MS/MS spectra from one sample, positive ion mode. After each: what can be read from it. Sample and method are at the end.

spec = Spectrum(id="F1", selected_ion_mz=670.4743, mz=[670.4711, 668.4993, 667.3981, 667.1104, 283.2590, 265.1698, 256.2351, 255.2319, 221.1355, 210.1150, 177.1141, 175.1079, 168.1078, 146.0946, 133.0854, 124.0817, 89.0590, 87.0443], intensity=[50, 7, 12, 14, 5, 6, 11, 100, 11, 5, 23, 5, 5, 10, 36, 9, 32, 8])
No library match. Formula: undetermined. By mass alone: 89.0590 C4H9O2+, 87.0443 C4H7O2+. Possible markers: 89.0590 (polyethylene glycol unit). Observed at 395 s.

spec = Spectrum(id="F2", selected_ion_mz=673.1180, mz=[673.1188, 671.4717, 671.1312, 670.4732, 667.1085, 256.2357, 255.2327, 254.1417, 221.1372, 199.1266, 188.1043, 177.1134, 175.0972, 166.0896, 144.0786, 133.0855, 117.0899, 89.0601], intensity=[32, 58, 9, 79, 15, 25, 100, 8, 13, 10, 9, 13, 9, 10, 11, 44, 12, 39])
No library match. Formula: undetermined. By mass alone: 89.0601 C4H9O2+. Possible markers: 89.0601 (polyethylene glycol unit). Observed at 395 s.

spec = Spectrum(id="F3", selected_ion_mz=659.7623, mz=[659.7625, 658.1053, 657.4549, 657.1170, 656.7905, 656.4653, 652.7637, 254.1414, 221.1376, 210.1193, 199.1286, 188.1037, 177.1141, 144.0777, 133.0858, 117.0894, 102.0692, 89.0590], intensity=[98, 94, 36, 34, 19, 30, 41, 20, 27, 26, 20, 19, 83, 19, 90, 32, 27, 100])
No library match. Formula: undetermined. By mass alone: 89.0590 C4H9O2+. Possible markers: 89.0590 (polyethylene glycol unit). Observed at 396 s.

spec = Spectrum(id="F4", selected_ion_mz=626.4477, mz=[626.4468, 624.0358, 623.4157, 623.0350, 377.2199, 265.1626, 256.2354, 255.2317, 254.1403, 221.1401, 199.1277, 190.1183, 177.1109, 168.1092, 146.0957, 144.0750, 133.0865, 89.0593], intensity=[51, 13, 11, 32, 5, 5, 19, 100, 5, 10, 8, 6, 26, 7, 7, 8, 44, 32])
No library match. Formula: undetermined. By mass alone: 146.0957 C10H12N+, 89.0593 C4H9O2+. Possible markers: 89.0593 (polyethylene glycol unit). Observed at 397 s.

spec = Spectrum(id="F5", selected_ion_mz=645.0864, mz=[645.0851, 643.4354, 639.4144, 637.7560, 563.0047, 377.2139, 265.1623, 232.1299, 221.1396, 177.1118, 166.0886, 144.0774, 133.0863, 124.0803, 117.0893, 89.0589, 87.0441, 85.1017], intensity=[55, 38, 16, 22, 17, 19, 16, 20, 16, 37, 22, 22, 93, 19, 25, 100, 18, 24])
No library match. Formula: undetermined. By mass alone: 89.0589 C4H9O2+, 87.0441 C4H7O2+, 85.1017 C6H13+. Possible markers: 89.0589 (polyethylene glycol unit). Observed at 397 s.

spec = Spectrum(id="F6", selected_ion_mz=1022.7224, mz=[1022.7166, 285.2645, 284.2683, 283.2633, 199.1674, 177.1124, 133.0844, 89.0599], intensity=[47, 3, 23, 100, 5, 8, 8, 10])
Ion C50H104NO19+, likely [M+NH4]+ of C50H100O19; structure open. (p = 0.86). Observed at 397 s.
Fragment ions: 89.0599 = C4H9O2+ | 283.2633 = C18H35O2+ | 1022.7166 = C50H104NO19+ precursor
Chance of each structure for C50H100O19 [M+NH4]+: 18% CCCCCCCCCCCCCCCC(=O)OCCOCCOCCOCCOCCOCCOCCOCCOCCOCCOCCOCCOCCOCCOCCOCCOCCO (in silico) | 82% something else

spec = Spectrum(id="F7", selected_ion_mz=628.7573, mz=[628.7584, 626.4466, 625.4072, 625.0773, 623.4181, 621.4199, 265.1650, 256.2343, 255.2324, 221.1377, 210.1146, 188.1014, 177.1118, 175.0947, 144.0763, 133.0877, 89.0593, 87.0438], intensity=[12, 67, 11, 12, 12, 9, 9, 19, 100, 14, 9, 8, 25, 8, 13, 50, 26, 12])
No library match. Formula: undetermined. By mass alone: 89.0593 C4H9O2+, 87.0438 C4H7O2+. Possible markers: 89.0593 (polyethylene glycol unit). Observed at 398 s.

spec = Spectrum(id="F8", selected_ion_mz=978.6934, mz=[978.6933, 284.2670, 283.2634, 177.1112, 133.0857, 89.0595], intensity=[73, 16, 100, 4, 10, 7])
Ion C48H100NO18+, likely [M+NH4]+ of C48H96O18; structure open. (p = 0.89). Observed at 398 s.
Fragment ions: 89.0595 = C4H9O2+ | 283.2634 = C18H35O2+ | 978.6933 = C48H100NO18+ precursor
Chance of each structure for C48H96O18 [M+NH4]+: 22% CCCCCCCCCCCCCCCC(=O)OCCOCCOCCOCCOCCOCCOCCOCCOCCOCCOCCOCCOCCOCCOCCOCCO (in silico) | 78% something else

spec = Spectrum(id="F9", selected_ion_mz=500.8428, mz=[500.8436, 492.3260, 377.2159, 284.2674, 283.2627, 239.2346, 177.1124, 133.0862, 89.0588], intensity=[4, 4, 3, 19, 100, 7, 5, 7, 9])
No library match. Formula: undetermined. By mass alone: 89.0588 C4H9O2+. Observed at 399 s.

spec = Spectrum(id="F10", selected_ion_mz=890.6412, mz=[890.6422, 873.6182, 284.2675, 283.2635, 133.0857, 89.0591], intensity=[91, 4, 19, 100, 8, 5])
[M+NH4]+ of C44H88O16; probably CCCCCCCCCCCCCCCC(=O)OCCOCCOCCOCCOCCOCCOCCOCCOCCOCCOCCOCCOCCOCCO or a near isomer. (p = 0.73). Observed at 401 s.
Fragment ions: 89.0591 = C4H9O2+ | 283.2635 = C18H35O2+ | 873.6182 = C44H89O16+ loss of NH3 | 890.6422 = C44H92NO16+ precursor
Chance of each structure for C44H88O16 [M+NH4]+: 73% CCCCCCCCCCCCCCCC(=O)OCCOCCOCCOCCOCCOCCOCCOCCOCCOCCOCCOCCOCCOCCO | 27% something else

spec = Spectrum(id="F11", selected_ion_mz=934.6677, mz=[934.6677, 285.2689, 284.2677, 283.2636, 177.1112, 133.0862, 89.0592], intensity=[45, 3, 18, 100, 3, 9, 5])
[M+NH4]+ of C46H92O17; probably CCCCCCCCCCCCCCCC(=O)OCCOCCOCCOCCOCCOCCOCCOCCOCCOCCOCCOCCOCCOCCOCCO or a near isomer. Class: Fatty Acyls. (p = 0.70). Observed at 401 s.
Fragment ions: 89.0592 = C4H9O2+ | 283.2636 = C18H35O2+ | 934.6677 = C46H96NO17+ precursor
Chance of each structure for C46H92O17 [M+NH4]+: 70% CCCCCCCCCCCCCCCC(=O)OCCOCCOCCOCCOCCOCCOCCOCCOCCOCCOCCOCCOCCOCCOCCO | 30% something else

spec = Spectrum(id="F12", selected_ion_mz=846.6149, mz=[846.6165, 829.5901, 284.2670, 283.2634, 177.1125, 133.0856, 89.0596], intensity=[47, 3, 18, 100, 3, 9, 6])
[M+NH4]+ of C42H84O15; probably CCCCCCCCCCCCCCCC(=O)OCCOCCOCCOCCOCCOCCOCCOCCOCCOCCOCCOCCOCCO or a near isomer. Class: Fatty Acyls. (p = 0.74). Observed at 401 s.
Fragment ions: 89.0596 = C4H9O2+ | 283.2634 = C18H35O2+ | 846.6165 = C42H88NO15+ precursor
Chance of each structure for C42H84O15 [M+NH4]+: 74% CCCCCCCCCCCCCCCC(=O)OCCOCCOCCOCCOCCOCCOCCOCCOCCOCCOCCOCCOCCO | 26% something else

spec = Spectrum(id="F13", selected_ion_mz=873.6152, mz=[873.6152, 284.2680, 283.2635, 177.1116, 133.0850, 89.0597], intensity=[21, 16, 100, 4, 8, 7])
[M+H]+ of C44H88O16; a weak lead is CCCCCCCCCCCCCCCC(=O)OCCOCCOCCOCCOCCOCCOCCOCCOCCOCCOCCOCCOCCOCCO or something close to it. (p = 0.62). Observed at 401 s.
Fragment ions: 89.0597 = C4H9O2+ | 283.2635 = C18H35O2+ | 873.6152 = C44H89O16+ precursor
Chance of each structure for C44H88O16 [M+H]+: 62% CCCCCCCCCCCCCCCC(=O)OCCOCCOCCOCCOCCOCCOCCOCCOCCOCCOCCOCCOCCOCCO | 38% something else

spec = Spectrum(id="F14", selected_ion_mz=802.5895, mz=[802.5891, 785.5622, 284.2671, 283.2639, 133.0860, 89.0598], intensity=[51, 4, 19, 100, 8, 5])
[M+NH4]+ of C40H80O14; probably CCCCCCCCCCCCCCCC(=O)OCCOCCOCCOCCOCCOCCOCCOCCOCCOCCOCCOCCO or a near isomer. Class: Fatty Acyls. (p = 0.72). Observed at 403 s.
Fragment ions: 89.0598 = C4H9O2+ | 283.2639 = C18H35O2+ | 785.5622 = C40H81O14+ loss of NH3 | 802.5891 = C40H84NO14+ precursor
Chance of each structure for C40H80O14 [M+NH4]+: 72% CCCCCCCCCCCCCCCC(=O)OCCOCCOCCOCCOCCOCCOCCOCCOCCOCCOCCOCCO | 28% something else

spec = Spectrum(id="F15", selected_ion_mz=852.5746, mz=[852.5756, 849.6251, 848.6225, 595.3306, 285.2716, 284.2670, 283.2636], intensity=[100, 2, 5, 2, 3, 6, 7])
Best ion formula, uncertain: C47H83NO10P+. Observed at 403 s.

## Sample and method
Source: Homo sapiens
Mass spectrometer: maXis
Study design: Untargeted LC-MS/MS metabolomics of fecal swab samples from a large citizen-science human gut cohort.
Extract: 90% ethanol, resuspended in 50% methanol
Clinical group: unhealthy (not otherwise specified)
Material: feces
Title: AmericanGut3K dataset
Keywords: Fecal
Accession: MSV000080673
